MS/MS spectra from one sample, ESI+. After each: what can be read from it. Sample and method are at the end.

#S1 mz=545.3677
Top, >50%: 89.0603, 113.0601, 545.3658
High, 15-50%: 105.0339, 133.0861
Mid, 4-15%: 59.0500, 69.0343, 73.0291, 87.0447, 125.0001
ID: By mass alone: 133.0861 C6H13O3+, 113.0601 C6H9O2+, 89.0603 C4H9O2+, 87.0447 C4H7O2+, 73.0291 C3H5O2+, 69.0343 C4H5O+, 59.0500 C3H7O+. Formula: undetermined. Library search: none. Observed at 1147 s.

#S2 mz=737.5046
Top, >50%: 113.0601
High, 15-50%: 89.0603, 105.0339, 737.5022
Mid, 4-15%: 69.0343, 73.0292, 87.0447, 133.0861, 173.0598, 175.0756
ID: By mass alone: 113.0601 C6H9O2+, 89.0603 C4H9O2+, 87.0447 C4H7O2+, 73.0292 C3H5O2+, 69.0343 C4H5O+. Formula: undetermined. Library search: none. Observed at 1147 s.

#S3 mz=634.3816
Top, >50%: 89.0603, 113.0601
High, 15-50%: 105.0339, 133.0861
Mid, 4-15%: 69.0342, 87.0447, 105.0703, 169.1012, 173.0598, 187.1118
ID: By mass alone: 133.0861 C6H13O3+, 113.0601 C6H9O2+, 105.0703 C8H9+, 89.0603 C4H9O2+, 87.0447 C4H7O2+, 69.0342 C4H5O+. Formula: undetermined. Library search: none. Observed at 1147 s.

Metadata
Organism or sample type: Theonella swinhoei
MS platform: Q Exactive
Preparation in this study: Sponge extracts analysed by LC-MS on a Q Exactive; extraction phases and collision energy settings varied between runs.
Dataset: Theonella swinhoei (white chemotype)
